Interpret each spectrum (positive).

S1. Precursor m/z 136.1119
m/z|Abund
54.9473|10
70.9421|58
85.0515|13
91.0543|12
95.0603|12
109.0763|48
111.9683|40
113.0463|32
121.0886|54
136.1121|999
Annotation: Composition C9H14N+; not identified further. Retention time: 7.9 min.

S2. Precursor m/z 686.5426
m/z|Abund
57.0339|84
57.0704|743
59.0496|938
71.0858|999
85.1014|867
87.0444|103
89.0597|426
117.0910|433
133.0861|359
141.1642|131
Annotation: Ion C35H76NO11+, likely [M+NH4]+ of C35H72O11; structure open. Class: Organooxygen compounds. Retention time: 7.9 min.
Annotated peaks: m/z 57.0339 C3H5O+ | m/z 57.0704 C4H9+ | m/z 59.0496 C3H7O+ | m/z 71.0858 C5H11+ | m/z 85.1014 C6H13+ | m/z 87.0444 C4H7O2+ | m/z 89.0597 C4H9O2+ | m/z 117.0910 C6H13O2+ | m/z 133.0861 C6H13O3+ | m/z 141.1642 C10H21+
Structure candidates for C35H72O11 [M+NH4]+, most likely first: CCCCCCCCCCOCC(C)OCC(C)OCC(C)OCC(C)OCC(C)OCCOCCOCCOCCOCCO (in silico) (0.20) | not listed (0.80)

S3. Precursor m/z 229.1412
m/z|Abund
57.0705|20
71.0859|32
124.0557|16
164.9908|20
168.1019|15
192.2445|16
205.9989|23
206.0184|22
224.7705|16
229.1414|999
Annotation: [M+Na]+ of C10H22O4, probably Triethylene glycol monobutyl ether, CCCCOCCOCCOCCO. Retention time: 8.0 min.

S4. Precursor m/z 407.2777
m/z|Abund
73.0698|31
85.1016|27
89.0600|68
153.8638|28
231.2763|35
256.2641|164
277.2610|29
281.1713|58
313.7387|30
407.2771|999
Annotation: Low-mass fragments fit 89.0600 C4H9O2+, 85.1016 C6H13+. Formula: undetermined. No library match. Retention time: 8.0 min.

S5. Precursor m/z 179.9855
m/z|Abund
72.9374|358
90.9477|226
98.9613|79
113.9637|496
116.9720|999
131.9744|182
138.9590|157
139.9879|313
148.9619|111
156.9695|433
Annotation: Likely iron adduct ion: FeC5H6N3O+. Retention time: 8.0 min.

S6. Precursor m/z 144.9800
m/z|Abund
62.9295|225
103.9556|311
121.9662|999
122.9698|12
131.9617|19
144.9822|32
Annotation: Reads as inorganic or metal-containing ion. This scan alone may not settle the call. Retention time: 8.0 min.

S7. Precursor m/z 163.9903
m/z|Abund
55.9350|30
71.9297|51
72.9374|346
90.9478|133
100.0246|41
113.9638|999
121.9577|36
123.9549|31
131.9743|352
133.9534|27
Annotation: Reads as inorganic or metal-containing ion. Retention time: 8.0 min.

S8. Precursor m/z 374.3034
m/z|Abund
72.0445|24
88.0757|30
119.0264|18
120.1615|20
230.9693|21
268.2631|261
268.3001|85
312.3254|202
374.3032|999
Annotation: Low-mass fragments fit 88.0757 C4H10NO+, 72.0445 C3H6NO+. Formula: undetermined. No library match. Retention time: 8.1 min.

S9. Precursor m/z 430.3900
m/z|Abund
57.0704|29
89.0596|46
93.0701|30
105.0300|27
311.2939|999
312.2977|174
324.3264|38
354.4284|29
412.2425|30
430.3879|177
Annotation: Best ion formula, uncertain: C25H52NO4+. Retention time: 8.1 min.
Annotated peaks: m/z 311.2939 C20H39O2+ (loss of C5H13NO2) | m/z 430.3879 C25H52NO4+ precursor
Structure candidates for C25H52NO4 [M]+, most likely first: bis(2-hydroxyethyl)-methyl-(2-octadecanoyloxyethyl)azanium, CCCCCCCCCCCCCCCCCC(=O)OCC[N+](C)(CCO)CCO (0.27) | not listed (0.73)

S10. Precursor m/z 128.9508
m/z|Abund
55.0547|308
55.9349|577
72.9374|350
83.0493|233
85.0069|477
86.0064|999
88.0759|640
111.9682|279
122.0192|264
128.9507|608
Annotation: Likely iron adduct ion: FeC2H3NO2+. This scan alone may not settle the call. Retention time: 8.1 min.

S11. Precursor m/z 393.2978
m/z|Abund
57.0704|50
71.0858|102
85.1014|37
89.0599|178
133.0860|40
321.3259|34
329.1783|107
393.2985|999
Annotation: Low-mass fragments fit 133.0860 C6H13O3+, 89.0599 C4H9O2+, 85.1014 C6H13+, 71.0858 C5H11+, 57.0704 C4H9+. Formula: undetermined. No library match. Retention time: 8.1 min.

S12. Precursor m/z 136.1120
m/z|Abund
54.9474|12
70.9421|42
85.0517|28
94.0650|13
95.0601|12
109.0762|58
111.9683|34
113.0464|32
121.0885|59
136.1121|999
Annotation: Composition C9H14N+; not identified further. Retention time: 8.1 min.

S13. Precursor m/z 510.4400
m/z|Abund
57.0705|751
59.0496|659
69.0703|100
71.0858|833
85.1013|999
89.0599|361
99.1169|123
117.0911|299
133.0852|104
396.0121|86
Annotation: Low-mass fragments fit 117.0911 C6H13O2+, 99.1169 C7H15+, 89.0599 C4H9O2+, 85.1013 C6H13+, 71.0858 C5H11+, 69.0703 C5H9+, 59.0496 C3H7O+, 57.0705 C4H9+. Formula: undetermined. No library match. Retention time: 8.1 min.

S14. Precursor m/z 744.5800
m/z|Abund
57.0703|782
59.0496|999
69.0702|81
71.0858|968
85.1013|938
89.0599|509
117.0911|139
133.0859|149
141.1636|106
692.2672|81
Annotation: Ion C38H82NO12+, likely [M+NH4]+ of C38H78O12; structure open. Class: Organooxygen compounds. Retention time: 8.2 min.
Annotated peaks: m/z 57.0703 C4H9+ | m/z 59.0496 C3H7O+ | m/z 69.0702 C5H9+ | m/z 71.0858 C5H11+ | m/z 85.1013 C6H13+ | m/z 89.0599 C4H9O2+ | m/z 117.0911 C6H13O2+ | m/z 133.0859 C6H13O3+ | m/z 141.1636 C10H21+
Structure candidates for C38H78O12 [M+NH4]+, most likely first: CCCCCCCCCCCCOCC(C)OCC(C)OCC(C)OCC(C)OCCOCCOCCOCCOCCOCCOCCO (in silico) (0.15) | not listed (0.85)

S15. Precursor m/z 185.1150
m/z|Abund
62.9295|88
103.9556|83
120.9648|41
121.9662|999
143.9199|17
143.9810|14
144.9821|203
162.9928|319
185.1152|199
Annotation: Reads as inorganic or metal-containing ion. Retention time: 8.2 min.

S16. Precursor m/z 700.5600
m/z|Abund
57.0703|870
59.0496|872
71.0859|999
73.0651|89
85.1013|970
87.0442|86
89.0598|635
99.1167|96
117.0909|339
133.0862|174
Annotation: Ion C36H78NO11+, likely [M+NH4]+ of C36H74O11; structure open. Class: Organooxygen compounds. Retention time: 8.2 min.
Annotated peaks: m/z 57.0703 C4H9+ | m/z 59.0496 C3H7O+ | m/z 71.0859 C5H11+ | m/z 73.0651 C4H9O+ | m/z 85.1013 C6H13+ | m/z 87.0442 C4H7O2+ | m/z 89.0598 C4H9O2+ | m/z 99.1167 C7H15+ | m/z 117.0909 C6H13O2+ | m/z 133.0862 C6H13O3+
Structure candidates for C36H74O11 [M+NH4]+, most likely first: CCCCCCCCCCCCOCC(C)OCC(C)OCC(C)OCC(C)OCCOCCOCCOCCOCCOCCO (0.30) | not listed (0.70)

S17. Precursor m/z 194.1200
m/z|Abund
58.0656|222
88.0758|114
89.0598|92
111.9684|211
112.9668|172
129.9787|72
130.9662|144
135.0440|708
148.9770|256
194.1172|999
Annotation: Ion C11H16NO2+, likely [M+H]+ of C11H15NO2; structure open. Retention time: 8.3 min.
Annotated peaks: m/z 58.0656 C3H8N+ (loss of C8H8O2) | m/z 88.0758 C4H10NO+ (loss of C7H6O) | m/z 135.0440 C8H7O2+ (loss of C3H9N) | m/z 194.1172 C11H16NO2+ precursor
Structure candidates for C11H15NO2 [M+H]+, most likely first: Butyl 4-aminobenzoate, CCCCOC(=O)c1ccc(N)cc1 (0.07) | CNC(C)Cc1cccc(C(=O)O)c1 (in silico) (0.03) | 1,3-Benzodioxolylbutanamine, CCC(N)Cc1ccc2c(c1)OCO2 (0.03) | not listed (0.87)

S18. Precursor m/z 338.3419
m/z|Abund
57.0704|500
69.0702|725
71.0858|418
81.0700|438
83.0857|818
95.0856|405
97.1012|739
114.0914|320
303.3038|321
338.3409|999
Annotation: Ion C22H44NO+, likely [M+H]+ of C22H43NO; structure open. Class: Fatty Acyls. Retention time: 8.3 min.
Annotated peaks: m/z 57.0704 C4H9+ | m/z 69.0702 C5H9+ | m/z 71.0858 C5H11+ | m/z 81.0700 C6H9+ | m/z 83.0857 C6H11+ | m/z 95.0856 C7H11+ | m/z 97.1012 C7H13+ | m/z 114.0914 C6H12NO+ | m/z 303.3038 C22H39+ (loss of H2O + NH3) | m/z 338.3409 C22H44NO+ precursor

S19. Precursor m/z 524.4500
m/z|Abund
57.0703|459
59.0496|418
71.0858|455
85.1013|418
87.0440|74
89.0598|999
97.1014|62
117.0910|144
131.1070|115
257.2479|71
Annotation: Ion C28H62NO7+, likely [M+NH4]+ of C28H58O7; structure open. Class: Organooxygen compounds. Retention time: 8.3 min.
Annotated peaks: m/z 57.0703 C4H9+ | m/z 59.0496 C3H7O+ | m/z 71.0858 C5H11+ | m/z 85.1013 C6H13+ | m/z 87.0440 C4H7O2+ | m/z 97.1014 C7H13+ | m/z 117.0910 C6H13O2+ | m/z 131.1070 C7H15O2+ | m/z 257.2479 C16H33O2+
Structure candidates for C28H58O7 [M+NH4]+, most likely first: CCCCCCCCCCCCOCC(C)OCC(C)OCC(C)OCC(C)OCCOCCO (0.16) | not listed (0.84)

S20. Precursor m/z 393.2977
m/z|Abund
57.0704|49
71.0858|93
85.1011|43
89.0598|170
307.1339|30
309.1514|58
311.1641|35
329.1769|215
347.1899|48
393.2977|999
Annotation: Low-mass fragments fit 89.0598 C4H9O2+, 85.1011 C6H13+, 71.0858 C5H11+, 57.0704 C4H9+. Formula: undetermined. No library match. Retention time: 8.3 min.

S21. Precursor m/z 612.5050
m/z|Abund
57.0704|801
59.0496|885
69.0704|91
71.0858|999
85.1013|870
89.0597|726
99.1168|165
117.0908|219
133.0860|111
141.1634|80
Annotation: Tentatively CCCCCCCCCCCCOCC(C)OCC(C)OCC(C)OCC(C)OCCOCCOCCOCCO or a related isomer (C32H66O9, [M+NH4]+). Class: Organooxygen compounds. Retention time: 8.3 min.
Annotated peaks: m/z 57.0704 C4H9+ | m/z 59.0496 C3H7O+ | m/z 69.0704 C5H9+ | m/z 71.0858 C5H11+ | m/z 85.1013 C6H13+ | m/z 99.1168 C7H15+ | m/z 117.0908 C6H13O2+ | m/z 141.1634 C10H21+
Structure candidates for C32H66O9 [M+NH4]+, most likely first: CCCCCCCCCCCCOCC(C)OCC(C)OCC(C)OCC(C)OCCOCCOCCOCCO (0.56) | not listed (0.44)

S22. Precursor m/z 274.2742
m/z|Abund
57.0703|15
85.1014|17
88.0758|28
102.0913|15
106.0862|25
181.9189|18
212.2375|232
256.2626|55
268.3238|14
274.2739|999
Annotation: Tentatively Lauryldiethanolamine, CCCCCCCCCCCCN(CCO)CCO or a related isomer (C16H35NO2, [M+H]+). Class: Organonitrogen compounds. Retention time: 8.3 min.
Annotated peaks: m/z 57.0703 C4H9+ | m/z 85.1014 C6H13+ (loss of C10H23NO2) | m/z 88.0758 C4H10NO+ (loss of C12H26O) | m/z 102.0913 C5H12NO+ (loss of C11H24O) | m/z 106.0862 C4H12NO2+ (loss of C12H24) | m/z 212.2375 C14H30N+ (loss of C2H6O2) | m/z 256.2626 C16H34NO+ (loss of H2O) | m/z 274.2739 C16H36NO2+ precursor
Structure candidates for C16H35NO2 [M+H]+, most likely first: Lauryldiethanolamine, CCCCCCCCCCCCN(CCO)CCO (0.67) | not listed (0.33)

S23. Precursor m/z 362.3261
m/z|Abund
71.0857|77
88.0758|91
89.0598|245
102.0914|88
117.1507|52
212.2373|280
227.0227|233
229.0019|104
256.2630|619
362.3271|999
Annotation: Ion C20H44NO4+, likely [M+H]+ of C20H43NO4; structure open. Retention time: 8.3 min.
Annotated peaks: m/z 71.0857 C5H11+ | m/z 88.0758 C4H10NO+ | m/z 102.0914 C5H12NO+ | m/z 212.2373 C14H30N+ (loss of C6H14O4) | m/z 256.2630 C16H34NO+ (loss of C4H10O3) | m/z 362.3271 C20H44NO4+ precursor

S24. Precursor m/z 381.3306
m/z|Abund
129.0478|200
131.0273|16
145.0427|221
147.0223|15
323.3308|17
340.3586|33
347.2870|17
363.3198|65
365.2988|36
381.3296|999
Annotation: Neutral losses: H2O to 363.3198. Formula: undetermined. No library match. Retention time: 8.4 min.

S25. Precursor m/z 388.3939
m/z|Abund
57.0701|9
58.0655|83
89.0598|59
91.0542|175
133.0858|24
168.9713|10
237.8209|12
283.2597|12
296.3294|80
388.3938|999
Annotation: Tentatively N-Benzyldimethylstearyl ammonium, CCCCCCCCCCCCCCCCCC[N+](C)(C)Cc1ccccc1 or a related isomer (C27H50N, [M]+). This scan alone may not settle the call. Retention time: 8.4 min.
Annotated peaks: m/z 57.0701 C4H9+ | m/z 58.0655 C3H8N+ | m/z 91.0542 C7H7+ | m/z 388.3938 C27H50N+ precursor
Structure candidates for C27H50N [M]+, most likely first: N-Benzyldimethylstearyl ammonium, CCCCCCCCCCCCCCCCCC[N+](C)(C)Cc1ccccc1 (0.25) | not listed (0.75)

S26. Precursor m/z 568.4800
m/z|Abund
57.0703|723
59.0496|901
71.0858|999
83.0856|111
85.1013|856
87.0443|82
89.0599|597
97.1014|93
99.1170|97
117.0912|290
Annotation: Tentatively CCCCCCCCCCCCOCC(C)OCC(C)OCC(C)OCC(C)OCCOCCOCCO or a related isomer (C30H62O8, [M+NH4]+). Class: Organooxygen compounds. Retention time: 8.4 min.
Annotated peaks: m/z 57.0703 C4H9+ | m/z 59.0496 C3H7O+ | m/z 71.0858 C5H11+ | m/z 83.0856 C6H11+ | m/z 85.1013 C6H13+ | m/z 87.0443 C4H7O2+ | m/z 97.1014 C7H13+ | m/z 99.1170 C7H15+ | m/z 117.0912 C6H13O2+
Structure candidates for C30H62O8 [M+NH4]+, most likely first: CCCCCCCCCCCCOCC(C)OCC(C)OCC(C)OCC(C)OCCOCCOCCO (0.22) | CCCCCCCCCCCCCOCC(C)OCC(C)OCC(C)OCCOCCOCCOCCO (0.14) | not listed (0.64)

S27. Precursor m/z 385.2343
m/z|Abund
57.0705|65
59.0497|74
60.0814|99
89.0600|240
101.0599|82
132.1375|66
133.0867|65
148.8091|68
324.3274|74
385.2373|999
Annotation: Best ion formula, uncertain: C22H34NaO4+. Retention time: 8.4 min.
Annotated peaks: m/z 57.0705 C4H9+ | m/z 59.0497 C3H7O+ | m/z 101.0599 C5H9O2+ | m/z 385.2373 C22H34NaO4+ precursor
Structure candidates for C22H34O4 [M+Na]+, most likely first: CCCCC=CCCCCCCCCCC1=C(O)C(=O)C=C(OC)C1=O (0.15) | not listed (0.85)

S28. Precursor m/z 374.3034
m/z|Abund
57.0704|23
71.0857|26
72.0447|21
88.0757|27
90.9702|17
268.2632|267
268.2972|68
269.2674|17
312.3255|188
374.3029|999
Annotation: Low-mass fragments fit 88.0757 C4H10NO+, 72.0447 C3H6NO+, 71.0857 C5H11+, 57.0704 C4H9+. Formula: undetermined. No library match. Retention time: 8.4 min.

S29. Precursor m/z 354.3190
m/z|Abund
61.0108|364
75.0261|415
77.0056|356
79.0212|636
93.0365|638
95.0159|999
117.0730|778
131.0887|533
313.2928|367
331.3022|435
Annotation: Formula: undetermined. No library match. Retention time: 8.4 min.

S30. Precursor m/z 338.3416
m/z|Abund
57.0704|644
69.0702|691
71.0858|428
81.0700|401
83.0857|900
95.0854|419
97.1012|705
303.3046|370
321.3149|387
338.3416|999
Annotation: Ion C22H44NO+, likely [M+H]+ of C22H43NO; structure open. Class: Fatty Acyls. Retention time: 8.5 min.
Annotated peaks: m/z 57.0704 C4H9+ | m/z 69.0702 C5H9+ | m/z 71.0858 C5H11+ | m/z 81.0700 C6H9+ | m/z 83.0857 C6H11+ | m/z 95.0854 C7H11+ | m/z 97.1012 C7H13+ | m/z 303.3046 C22H39+ (loss of H2O + NH3) | m/z 321.3149 C22H41O+ (loss of NH3) | m/z 338.3416 C22H44NO+ precursor

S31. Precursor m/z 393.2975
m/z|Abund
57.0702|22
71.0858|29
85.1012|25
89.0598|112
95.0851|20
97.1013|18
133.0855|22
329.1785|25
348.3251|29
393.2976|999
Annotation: Low-mass fragments fit 97.1013 C7H13+, 95.0851 C7H11+, 89.0598 C4H9O2+, 85.1012 C6H13+, 71.0858 C5H11+, 57.0702 C4H9+. Formula: undetermined. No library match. Retention time: 8.5 min.

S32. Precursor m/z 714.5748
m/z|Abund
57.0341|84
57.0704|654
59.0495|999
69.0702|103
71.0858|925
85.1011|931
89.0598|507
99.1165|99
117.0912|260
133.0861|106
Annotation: Ion C37H80NO11+, likely [M+NH4]+ of C37H76O11; structure open. Class: Organooxygen compounds. Retention time: 8.5 min.
Annotated peaks: m/z 57.0341 C3H5O+ | m/z 57.0704 C4H9+ | m/z 59.0495 C3H7O+ | m/z 69.0702 C5H9+ | m/z 71.0858 C5H11+ | m/z 85.1011 C6H13+ | m/z 99.1165 C7H15+ | m/z 117.0912 C6H13O2+
Structure candidates for C37H76O11 [M+NH4]+, most likely first: CCCCCCCCCCCCCOCC(C)OCC(C)OCC(C)OCC(C)OCCOCCOCCOCCOCCOCCO (0.43) | CCCCCCCCCCCCCCOCC(C)OCC(C)OCC(C)OCCOCCOCCOCCOCCOCCOCCO (0.05) | not listed (0.52)

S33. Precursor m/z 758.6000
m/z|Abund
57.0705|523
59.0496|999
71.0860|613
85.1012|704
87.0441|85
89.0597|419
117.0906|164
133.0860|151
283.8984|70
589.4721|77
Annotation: Ion C39H84NO12+, likely [M+NH4]+ of C39H80O12; structure open. Class: Organooxygen compounds. Retention time: 8.5 min.
Annotated peaks: m/z 57.0705 C4H9+ | m/z 59.0496 C3H7O+ | m/z 71.0860 C5H11+ | m/z 85.1012 C6H13+ | m/z 87.0441 C4H7O2+ | m/z 89.0597 C4H9O2+ | m/z 117.0906 C6H13O2+ | m/z 133.0860 C6H13O3+
Structure candidates for C39H80O12 [M+NH4]+, most likely first: CCCCCCCCCCCCOCC(C)OCC(C)OCC(C)OCC(C)OCC(C)OCCOCCOCCOCCOCCOCCO (0.49) | not listed (0.51)

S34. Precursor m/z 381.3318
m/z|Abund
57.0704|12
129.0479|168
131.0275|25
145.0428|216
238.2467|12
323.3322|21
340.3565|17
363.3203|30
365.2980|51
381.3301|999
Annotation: Neutral losses: H2O to 363.3203. Low-mass fragments fit 57.0704 C4H9+. Formula: undetermined. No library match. Retention time: 8.5 min.

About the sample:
MS platform: Q Exactive
Method: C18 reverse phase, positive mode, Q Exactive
Run type: standard
Material: standard mix
Dataset: CMI - SEED - Cecum Metabolomics
MassIVE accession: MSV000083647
